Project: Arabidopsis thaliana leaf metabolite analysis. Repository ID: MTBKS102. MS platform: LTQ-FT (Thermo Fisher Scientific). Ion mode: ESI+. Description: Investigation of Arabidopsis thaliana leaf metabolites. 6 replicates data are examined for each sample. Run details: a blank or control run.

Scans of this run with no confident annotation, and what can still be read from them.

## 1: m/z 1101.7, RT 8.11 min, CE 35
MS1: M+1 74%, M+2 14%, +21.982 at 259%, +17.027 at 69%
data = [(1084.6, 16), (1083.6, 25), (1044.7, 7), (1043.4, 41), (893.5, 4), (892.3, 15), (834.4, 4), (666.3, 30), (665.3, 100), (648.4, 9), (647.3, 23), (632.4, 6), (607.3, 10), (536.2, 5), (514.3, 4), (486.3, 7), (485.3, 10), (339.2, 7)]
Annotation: Tentatively Aureobasidin A, CCC(C)C1NC(=O)C2CCCN2C(=O)C(Cc2ccccc2)N(C)C(=O)C(Cc2ccccc2)NC(=O)C(C(C)C)N(C)C(=O)C(C(C)CC)OC(=O)C(C(C)(C)O)N(C)C(=O)C(CC(C)C)NC(=O)C(C(C)C)N(C)C1=O or a related isomer (C60H92N8O11, [M+H]+). Estimated probability 0.56.

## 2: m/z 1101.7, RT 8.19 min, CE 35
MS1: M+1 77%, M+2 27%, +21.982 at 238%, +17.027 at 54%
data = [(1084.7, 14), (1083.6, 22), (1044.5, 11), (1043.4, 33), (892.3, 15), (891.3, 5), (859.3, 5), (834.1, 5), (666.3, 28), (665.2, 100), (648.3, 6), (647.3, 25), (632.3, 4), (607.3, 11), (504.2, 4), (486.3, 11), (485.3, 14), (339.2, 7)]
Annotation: Tentatively Aureobasidin A, CCC(C)C1NC(=O)C2CCCN2C(=O)C(Cc2ccccc2)N(C)C(=O)C(Cc2ccccc2)NC(=O)C(C(C)C)N(C)C(=O)C(C(C)CC)OC(=O)C(C(C)(C)O)N(C)C(=O)C(CC(C)C)NC(=O)C(C(C)C)N(C)C1=O or a related isomer (C60H92N8O11, [M+H]+). Estimated probability 0.56.

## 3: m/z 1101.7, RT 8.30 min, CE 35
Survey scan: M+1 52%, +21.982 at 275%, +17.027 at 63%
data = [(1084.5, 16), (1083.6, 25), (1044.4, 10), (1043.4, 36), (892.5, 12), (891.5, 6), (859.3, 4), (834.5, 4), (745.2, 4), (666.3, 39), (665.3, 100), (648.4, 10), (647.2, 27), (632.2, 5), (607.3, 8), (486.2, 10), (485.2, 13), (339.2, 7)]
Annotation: Tentatively Aureobasidin A, CCC(C)C1NC(=O)C2CCCN2C(=O)C(Cc2ccccc2)N(C)C(=O)C(Cc2ccccc2)NC(=O)C(C(C)C)N(C)C(=O)C(C(C)CC)OC(=O)C(C(C)(C)O)N(C)C(=O)C(CC(C)C)NC(=O)C(C(C)C)N(C)C1=O or a related isomer (C60H92N8O11, [M+H]+). Estimated probability 0.56.

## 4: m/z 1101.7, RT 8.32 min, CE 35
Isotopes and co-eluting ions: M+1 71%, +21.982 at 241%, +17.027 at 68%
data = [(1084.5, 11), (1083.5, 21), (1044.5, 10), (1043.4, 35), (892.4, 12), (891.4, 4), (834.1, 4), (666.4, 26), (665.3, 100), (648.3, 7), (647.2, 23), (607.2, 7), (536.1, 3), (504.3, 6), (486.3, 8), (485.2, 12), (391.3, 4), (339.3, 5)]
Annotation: Tentatively Aureobasidin A, CCC(C)C1NC(=O)C2CCCN2C(=O)C(Cc2ccccc2)N(C)C(=O)C(Cc2ccccc2)NC(=O)C(C(C)C)N(C)C(=O)C(C(C)CC)OC(=O)C(C(C)(C)O)N(C)C(=O)C(CC(C)C)NC(=O)C(C(C)C)N(C)C1=O or a related isomer (C60H92N8O11, [M+H]+). Estimated probability 0.56.

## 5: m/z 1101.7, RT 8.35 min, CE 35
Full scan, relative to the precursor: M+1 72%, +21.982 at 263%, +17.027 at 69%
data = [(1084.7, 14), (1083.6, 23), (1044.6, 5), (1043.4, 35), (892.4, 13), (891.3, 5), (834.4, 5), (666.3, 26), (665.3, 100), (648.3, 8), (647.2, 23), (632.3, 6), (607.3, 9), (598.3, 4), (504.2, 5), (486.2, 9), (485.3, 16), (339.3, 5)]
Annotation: Tentative composition C60H93N8O11+. Estimated probability 0.66.
Possible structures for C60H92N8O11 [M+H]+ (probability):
Aureobasidin A, CCC(C)C1NC(=O)C2CCCN2C(=O)C(Cc2ccccc2)N(C)C(=O)C(Cc2ccccc2)NC(=O)C(C(C)C)N(C)C(=O)C(C(C)CC)OC(=O)C(C(C)(C)O)N(C)C(=O)C(CC(C)C)NC(=O)C(C(C)C)N(C)C1=O (0.19)
something else (0.81)

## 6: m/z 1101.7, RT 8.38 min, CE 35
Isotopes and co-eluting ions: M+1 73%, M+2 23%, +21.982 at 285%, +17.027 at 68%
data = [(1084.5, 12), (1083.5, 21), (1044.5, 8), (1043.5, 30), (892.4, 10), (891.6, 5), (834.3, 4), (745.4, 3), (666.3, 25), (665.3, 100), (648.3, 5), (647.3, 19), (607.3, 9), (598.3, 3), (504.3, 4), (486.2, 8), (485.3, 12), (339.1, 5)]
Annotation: Tentatively Aureobasidin A, CCC(C)C1NC(=O)C2CCCN2C(=O)C(Cc2ccccc2)N(C)C(=O)C(Cc2ccccc2)NC(=O)C(C(C)C)N(C)C(=O)C(C(C)CC)OC(=O)C(C(C)(C)O)N(C)C(=O)C(CC(C)C)NC(=O)C(C(C)C)N(C)C1=O or a related isomer (C60H92N8O11, [M+H]+). Estimated probability 0.56.

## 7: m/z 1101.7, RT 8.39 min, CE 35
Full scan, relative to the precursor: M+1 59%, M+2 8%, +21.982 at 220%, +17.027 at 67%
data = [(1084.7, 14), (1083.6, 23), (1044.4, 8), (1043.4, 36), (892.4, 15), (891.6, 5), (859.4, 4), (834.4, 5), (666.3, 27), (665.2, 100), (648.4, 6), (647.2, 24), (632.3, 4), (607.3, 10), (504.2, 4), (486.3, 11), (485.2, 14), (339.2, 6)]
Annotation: Tentatively Aureobasidin A, CCC(C)C1NC(=O)C2CCCN2C(=O)C(Cc2ccccc2)N(C)C(=O)C(Cc2ccccc2)NC(=O)C(C(C)C)N(C)C(=O)C(C(C)CC)OC(=O)C(C(C)(C)O)N(C)C(=O)C(CC(C)C)NC(=O)C(C(C)C)N(C)C1=O or a related isomer (C60H92N8O11, [M+H]+). Estimated probability 0.56.

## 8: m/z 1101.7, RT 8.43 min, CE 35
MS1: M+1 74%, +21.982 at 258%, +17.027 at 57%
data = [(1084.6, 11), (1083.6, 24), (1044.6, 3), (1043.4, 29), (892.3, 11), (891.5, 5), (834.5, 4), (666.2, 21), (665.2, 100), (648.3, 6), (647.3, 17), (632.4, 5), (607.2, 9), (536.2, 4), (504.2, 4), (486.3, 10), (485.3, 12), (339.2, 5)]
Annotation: Tentative composition C60H93N8O11+. Estimated probability 0.50.

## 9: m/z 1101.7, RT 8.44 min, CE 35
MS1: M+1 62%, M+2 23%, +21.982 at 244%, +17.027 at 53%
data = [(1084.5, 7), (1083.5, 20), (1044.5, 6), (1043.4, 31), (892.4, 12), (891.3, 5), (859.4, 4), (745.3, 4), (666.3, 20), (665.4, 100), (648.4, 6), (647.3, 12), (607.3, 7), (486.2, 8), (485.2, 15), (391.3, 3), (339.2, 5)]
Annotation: Tentatively Aureobasidin A, CCC(C)C1NC(=O)C2CCCN2C(=O)C(Cc2ccccc2)N(C)C(=O)C(Cc2ccccc2)NC(=O)C(C(C)C)N(C)C(=O)C(C(C)CC)OC(=O)C(C(C)(C)O)N(C)C(=O)C(CC(C)C)NC(=O)C(C(C)C)N(C)C1=O or a related isomer (C60H92N8O11, [M+H]+). Estimated probability 0.56.

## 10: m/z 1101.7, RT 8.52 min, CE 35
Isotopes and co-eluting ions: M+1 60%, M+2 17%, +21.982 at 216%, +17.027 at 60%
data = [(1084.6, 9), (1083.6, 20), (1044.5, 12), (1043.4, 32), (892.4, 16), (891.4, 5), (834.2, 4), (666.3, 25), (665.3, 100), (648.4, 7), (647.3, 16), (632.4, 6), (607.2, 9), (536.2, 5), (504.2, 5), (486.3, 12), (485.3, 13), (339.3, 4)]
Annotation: Tentatively Aureobasidin A, CCC(C)C1NC(=O)C2CCCN2C(=O)C(Cc2ccccc2)N(C)C(=O)C(Cc2ccccc2)NC(=O)C(C(C)C)N(C)C(=O)C(C(C)CC)OC(=O)C(C(C)(C)O)N(C)C(=O)C(CC(C)C)NC(=O)C(C(C)C)N(C)C1=O or a related isomer (C60H92N8O11, [M+H]+). Estimated probability 0.56.
Possible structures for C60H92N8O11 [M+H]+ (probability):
Aureobasidin A, CCC(C)C1NC(=O)C2CCCN2C(=O)C(Cc2ccccc2)N(C)C(=O)C(Cc2ccccc2)NC(=O)C(C(C)C)N(C)C(=O)C(C(C)CC)OC(=O)C(C(C)(C)O)N(C)C(=O)C(CC(C)C)NC(=O)C(C(C)C)N(C)C1=O (0.56)
something else (0.44)

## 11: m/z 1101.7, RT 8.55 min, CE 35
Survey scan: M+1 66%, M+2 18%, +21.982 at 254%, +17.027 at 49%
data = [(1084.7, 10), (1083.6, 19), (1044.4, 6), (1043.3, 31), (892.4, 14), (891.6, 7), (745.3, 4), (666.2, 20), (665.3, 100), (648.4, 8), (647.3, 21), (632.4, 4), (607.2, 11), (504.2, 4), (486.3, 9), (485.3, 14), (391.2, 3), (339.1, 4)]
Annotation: Tentatively Aureobasidin A, CCC(C)C1NC(=O)C2CCCN2C(=O)C(Cc2ccccc2)N(C)C(=O)C(Cc2ccccc2)NC(=O)C(C(C)C)N(C)C(=O)C(C(C)CC)OC(=O)C(C(C)(C)O)N(C)C(=O)C(CC(C)C)NC(=O)C(C(C)C)N(C)C1=O or a related isomer (C60H92N8O11, [M+H]+). Estimated probability 0.52.
Possible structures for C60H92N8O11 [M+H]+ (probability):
Aureobasidin A, CCC(C)C1NC(=O)C2CCCN2C(=O)C(Cc2ccccc2)N(C)C(=O)C(Cc2ccccc2)NC(=O)C(C(C)C)N(C)C(=O)C(C(C)CC)OC(=O)C(C(C)(C)O)N(C)C(=O)C(CC(C)C)NC(=O)C(C(C)C)N(C)C1=O (0.32)
something else (0.68)

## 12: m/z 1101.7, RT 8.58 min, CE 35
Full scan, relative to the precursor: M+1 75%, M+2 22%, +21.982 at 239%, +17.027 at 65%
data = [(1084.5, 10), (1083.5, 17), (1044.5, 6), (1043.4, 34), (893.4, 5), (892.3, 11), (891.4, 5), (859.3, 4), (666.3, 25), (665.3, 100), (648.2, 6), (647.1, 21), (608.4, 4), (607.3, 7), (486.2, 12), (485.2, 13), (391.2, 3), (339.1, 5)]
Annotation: Tentatively Aureobasidin A, CCC(C)C1NC(=O)C2CCCN2C(=O)C(Cc2ccccc2)N(C)C(=O)C(Cc2ccccc2)NC(=O)C(C(C)C)N(C)C(=O)C(C(C)CC)OC(=O)C(C(C)(C)O)N(C)C(=O)C(CC(C)C)NC(=O)C(C(C)C)N(C)C1=O or a related isomer (C60H92N8O11, [M+H]+). Estimated probability 0.56.

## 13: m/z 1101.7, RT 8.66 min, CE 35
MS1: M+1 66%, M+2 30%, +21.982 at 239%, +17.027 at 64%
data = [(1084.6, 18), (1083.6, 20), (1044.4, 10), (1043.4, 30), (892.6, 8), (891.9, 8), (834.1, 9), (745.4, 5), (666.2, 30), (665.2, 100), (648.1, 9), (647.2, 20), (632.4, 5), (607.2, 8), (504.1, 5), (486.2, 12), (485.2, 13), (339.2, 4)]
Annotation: Tentatively Aureobasidin A, CCC(C)C1NC(=O)C2CCCN2C(=O)C(Cc2ccccc2)N(C)C(=O)C(Cc2ccccc2)NC(=O)C(C(C)C)N(C)C(=O)C(C(C)CC)OC(=O)C(C(C)(C)O)N(C)C(=O)C(CC(C)C)NC(=O)C(C(C)C)N(C)C1=O or a related isomer (C60H92N8O11, [M+H]+). Estimated probability 0.56.

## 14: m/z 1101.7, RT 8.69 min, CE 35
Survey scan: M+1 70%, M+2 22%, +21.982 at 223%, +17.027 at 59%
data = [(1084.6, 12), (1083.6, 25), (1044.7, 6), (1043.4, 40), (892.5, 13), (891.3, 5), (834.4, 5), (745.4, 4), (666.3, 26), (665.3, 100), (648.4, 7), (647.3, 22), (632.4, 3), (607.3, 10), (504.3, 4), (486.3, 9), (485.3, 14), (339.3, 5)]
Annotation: Tentatively Aureobasidin A, CCC(C)C1NC(=O)C2CCCN2C(=O)C(Cc2ccccc2)N(C)C(=O)C(Cc2ccccc2)NC(=O)C(C(C)C)N(C)C(=O)C(C(C)CC)OC(=O)C(C(C)(C)O)N(C)C(=O)C(CC(C)C)NC(=O)C(C(C)C)N(C)C1=O or a related isomer (C60H92N8O11, [M+H]+). Estimated probability 0.56.
Possible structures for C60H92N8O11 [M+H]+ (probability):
Aureobasidin A, CCC(C)C1NC(=O)C2CCCN2C(=O)C(Cc2ccccc2)N(C)C(=O)C(Cc2ccccc2)NC(=O)C(C(C)C)N(C)C(=O)C(C(C)CC)OC(=O)C(C(C)(C)O)N(C)C(=O)C(CC(C)C)NC(=O)C(C(C)C)N(C)C1=O (0.56)
something else (0.44)

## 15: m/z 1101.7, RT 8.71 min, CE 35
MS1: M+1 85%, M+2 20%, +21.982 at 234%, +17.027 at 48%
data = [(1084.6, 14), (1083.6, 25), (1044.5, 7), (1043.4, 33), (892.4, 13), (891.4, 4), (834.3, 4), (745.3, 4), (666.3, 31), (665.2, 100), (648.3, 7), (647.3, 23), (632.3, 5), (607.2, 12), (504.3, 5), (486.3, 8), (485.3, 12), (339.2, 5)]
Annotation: Tentative composition C60H93N8O11+.
